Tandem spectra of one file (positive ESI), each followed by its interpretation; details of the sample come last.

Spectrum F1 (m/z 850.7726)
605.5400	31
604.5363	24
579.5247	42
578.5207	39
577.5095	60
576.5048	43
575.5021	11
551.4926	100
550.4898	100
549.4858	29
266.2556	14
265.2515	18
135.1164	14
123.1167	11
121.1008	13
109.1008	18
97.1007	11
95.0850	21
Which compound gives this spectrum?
Ion formula C53H102NO6+; adduct and structure open. The selected precursor is its M+2 isotope peak. Retention 1661 s.

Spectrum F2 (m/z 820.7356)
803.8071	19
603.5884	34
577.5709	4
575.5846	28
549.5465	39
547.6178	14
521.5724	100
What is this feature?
Ion formula probably C51H98NO6+. Retention 1630 s.

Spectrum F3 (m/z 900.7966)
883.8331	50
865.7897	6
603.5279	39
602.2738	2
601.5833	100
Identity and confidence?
Ion formula C57H106NO6+; adduct and structure open. A better scan would help confirm this. Retention 1667 s.

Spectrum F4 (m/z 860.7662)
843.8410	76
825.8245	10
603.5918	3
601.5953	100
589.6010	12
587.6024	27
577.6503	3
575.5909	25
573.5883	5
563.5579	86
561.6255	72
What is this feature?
Ion formula probably C54H102NO6+. A better scan would help confirm this. Retention 1650 s.

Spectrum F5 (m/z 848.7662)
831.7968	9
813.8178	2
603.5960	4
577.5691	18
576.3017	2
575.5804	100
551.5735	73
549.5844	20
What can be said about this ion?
Ion formula C53H102NO6+; adduct and structure open. A better scan would help confirm this. Retention 1671 s.

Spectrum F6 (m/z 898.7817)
881.8755	61
863.8566	4
625.6099	21	C40H81O4+
603.6171	4
601.5881	4
599.6049	16
577.5897	100	C39H77O2+
575.6855	12
313.3219	2
287.2706	5
269.2867	2
Best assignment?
Likely formula C57H100O6 ([M+NH4]+, ion C57H104NO6+). Retention 1657 s.

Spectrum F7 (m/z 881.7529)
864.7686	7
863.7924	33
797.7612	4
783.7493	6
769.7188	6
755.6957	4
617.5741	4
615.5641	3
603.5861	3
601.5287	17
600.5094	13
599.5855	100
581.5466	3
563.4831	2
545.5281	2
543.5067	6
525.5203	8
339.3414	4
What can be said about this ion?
Ion formula C57H101O6+; adduct and structure open. A better scan would help confirm this. Some main peaks are unassigned, so the spectrum may be mixed. Retention 1643 s.

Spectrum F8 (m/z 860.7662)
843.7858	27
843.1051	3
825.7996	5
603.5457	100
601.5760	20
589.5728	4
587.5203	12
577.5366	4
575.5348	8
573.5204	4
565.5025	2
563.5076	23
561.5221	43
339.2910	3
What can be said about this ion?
Ion formula probably C54H102NO6+. Retention 1660 s.

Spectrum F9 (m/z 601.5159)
601.5178	100	C39H69O4+ (precursor)
265.2520	23	C18H33O+
263.2364	27	C18H31O+
247.2414	12	C18H31+
163.1478	14	C12H19+
161.1323	11	C12H17+
149.1322	24	C11H17+
137.1323	15	C10H17+
135.1166	40	C10H15+
133.1009	13	C10H13+
123.1165	30	C9H15+
121.1009	42	C9H13+
111.1165	12	C8H15+
109.1008	52	C8H13+
107.0852	19	C8H11+
97.1007	24	C7H13+
95.0851	74	C7H11+
93.0694	20	C7H9+
Identity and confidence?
Ion formula probably C39H69O4+. Retention 1665 s.

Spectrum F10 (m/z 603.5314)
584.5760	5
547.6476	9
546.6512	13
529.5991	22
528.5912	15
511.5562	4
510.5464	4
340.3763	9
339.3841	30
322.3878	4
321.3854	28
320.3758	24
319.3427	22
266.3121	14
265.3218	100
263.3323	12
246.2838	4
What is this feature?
Ion formula C39H71O4+; adduct and structure open. A better scan would help confirm this. Retention 1663 s.

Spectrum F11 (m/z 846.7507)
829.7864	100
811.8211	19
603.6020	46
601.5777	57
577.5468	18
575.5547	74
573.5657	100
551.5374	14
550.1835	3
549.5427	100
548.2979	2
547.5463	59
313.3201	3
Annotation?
Ion formula C53H100NO6+; adduct and structure open. A better scan would help confirm this. Retention 1642 s.

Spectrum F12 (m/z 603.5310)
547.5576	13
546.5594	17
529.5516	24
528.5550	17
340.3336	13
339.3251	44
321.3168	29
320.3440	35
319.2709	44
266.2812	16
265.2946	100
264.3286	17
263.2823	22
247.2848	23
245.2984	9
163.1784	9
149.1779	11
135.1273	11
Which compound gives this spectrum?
Ion formula C39H71O4+; adduct and structure open. A better scan would help confirm this. Retention 1673 s.

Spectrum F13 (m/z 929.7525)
913.0389	4
911.9988	8
673.6435	17	C43H86NaO3+
649.7028	5
648.6290	12
647.6275	100	C41H84NaO3+
626.6055	8
625.6213	61
623.6166	7
607.6795	4
606.6706	7
605.6646	5
603.6594	4
599.6067	8	C40H80NaO+
Which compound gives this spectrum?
Likely formula C59H102O6 ([M+Na]+, ion C59H102NaO6+). Class: Glycerolipids. A better scan would help confirm this. Retention 1657 s.

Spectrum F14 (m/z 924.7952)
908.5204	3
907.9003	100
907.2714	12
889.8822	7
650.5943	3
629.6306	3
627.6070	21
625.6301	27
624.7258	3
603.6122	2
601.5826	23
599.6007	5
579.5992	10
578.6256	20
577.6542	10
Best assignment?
Ion formula C59H106NO6+; adduct and structure open. A better scan would help confirm this. Some main peaks are unassigned, so the spectrum may be mixed. Retention 1646 s.

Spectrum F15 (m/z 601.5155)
601.5166	100	C39H69O4+ (precursor)
265.2520	19	C18H33O+
263.2364	24	C18H31O+
247.2416	11	C18H31+
163.1478	13	C12H19+
161.1322	10	C12H17+
149.1322	21	C11H17+
137.1322	14	C10H17+
135.1165	38	C10H15+
133.1008	12	C10H13+
123.1165	27	C9H15+
121.1009	40	C9H13+
111.1164	12	C8H15+
109.1008	48	C8H13+
107.0851	18	C8H11+
97.1007	21	C7H13+
95.0850	72	C7H11+
93.0694	19	C7H9+
Annotation?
Likely formula C39H70O5 ([M+H-H2O]+, ion C39H69O4+). Retention 1646 s.

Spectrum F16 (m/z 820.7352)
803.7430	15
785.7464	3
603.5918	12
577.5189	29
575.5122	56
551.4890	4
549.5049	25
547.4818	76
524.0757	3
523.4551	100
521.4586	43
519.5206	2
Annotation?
Ion formula C51H98NO6+; adduct and structure open. Retention 1639 s.

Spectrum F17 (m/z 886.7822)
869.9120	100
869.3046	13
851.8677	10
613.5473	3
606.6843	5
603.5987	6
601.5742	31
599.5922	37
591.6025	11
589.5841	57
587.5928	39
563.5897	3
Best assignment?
Ion formula probably C56H104NO6+. Retention 1659 s.

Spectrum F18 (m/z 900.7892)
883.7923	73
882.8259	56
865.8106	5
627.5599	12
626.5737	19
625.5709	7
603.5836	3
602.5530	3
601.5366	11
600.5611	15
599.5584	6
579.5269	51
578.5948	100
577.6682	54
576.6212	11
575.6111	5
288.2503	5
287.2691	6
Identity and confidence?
Ion formula C57H104NO6+; adduct and structure open. The selected precursor is its M+2 isotope peak. Retention 1657 s.

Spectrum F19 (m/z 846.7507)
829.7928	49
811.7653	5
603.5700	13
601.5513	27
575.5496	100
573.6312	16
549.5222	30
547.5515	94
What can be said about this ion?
Ion formula C53H100NO6+; adduct and structure open. A better scan would help confirm this. Retention 1632 s.

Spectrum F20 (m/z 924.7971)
908.6722	5
907.7957	100	C59H105NO5+•
889.8218	6
651.5574	25	C43H73NO3+•
627.5894	8	C39H79O5+
625.5635	35
603.5543	45	C36H75O6+
601.5973	27
577.5471	20
575.5579	8
339.4205	3
313.2976	4
What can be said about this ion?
Ion formula probably C59H106NO6+. Retention 1654 s.

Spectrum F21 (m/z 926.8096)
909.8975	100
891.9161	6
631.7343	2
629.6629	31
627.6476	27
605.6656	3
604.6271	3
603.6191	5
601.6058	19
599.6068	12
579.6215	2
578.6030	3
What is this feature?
Ion formula probably C59H108NO6+. A better scan would help confirm this. Some main peaks are unassigned, so the spectrum may be mixed. Retention 1667 s.

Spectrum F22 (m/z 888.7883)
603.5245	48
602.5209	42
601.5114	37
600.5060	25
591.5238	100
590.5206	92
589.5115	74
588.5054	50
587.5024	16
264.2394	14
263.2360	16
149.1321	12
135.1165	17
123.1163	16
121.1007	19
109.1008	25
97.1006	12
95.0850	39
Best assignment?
Ion formula C56H104NO6+; adduct and structure open. The selected precursor is its M+2 isotope peak. Retention 1655 s.

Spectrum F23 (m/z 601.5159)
601.5173	100	C39H69O4+ (precursor)
265.2518	20	C18H33O+
263.2363	24	C18H31O+
247.2415	11	C18H31+
163.1478	12	C12H19+
161.1321	9	C12H17+
149.1321	19	C11H17+
137.1322	13	C10H17+
135.1165	33	C10H15+
133.1008	10	C10H13+
123.1165	25	C9H15+
121.1008	36	C9H13+
111.1164	10	C8H15+
109.1008	45	C8H13+
107.0851	17	C8H11+
97.1006	21	C7H13+
95.0850	64	C7H11+
93.0694	17	C7H9+
Identity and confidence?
Ion formula probably C39H69O4+. Retention 1636 s.

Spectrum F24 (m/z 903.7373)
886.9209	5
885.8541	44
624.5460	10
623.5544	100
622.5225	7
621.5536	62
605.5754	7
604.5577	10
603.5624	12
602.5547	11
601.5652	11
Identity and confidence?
Ion formula C57H100NaO6+; adduct and structure open. A better scan would help confirm this. Retention 1641 s.

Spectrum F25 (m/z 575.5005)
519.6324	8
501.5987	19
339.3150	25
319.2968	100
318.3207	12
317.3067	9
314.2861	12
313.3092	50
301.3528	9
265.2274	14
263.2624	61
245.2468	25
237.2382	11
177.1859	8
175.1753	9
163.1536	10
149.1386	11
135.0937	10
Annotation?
Ion formula probably C37H67O4+. Retention 1647 s.

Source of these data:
Organism: Homo sapiens
Mass spectrometer: LTQ Velos ETD
Clinical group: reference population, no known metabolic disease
Material: blood plasma
Method: LC-MS/MS lipidomics positive mode
Dataset: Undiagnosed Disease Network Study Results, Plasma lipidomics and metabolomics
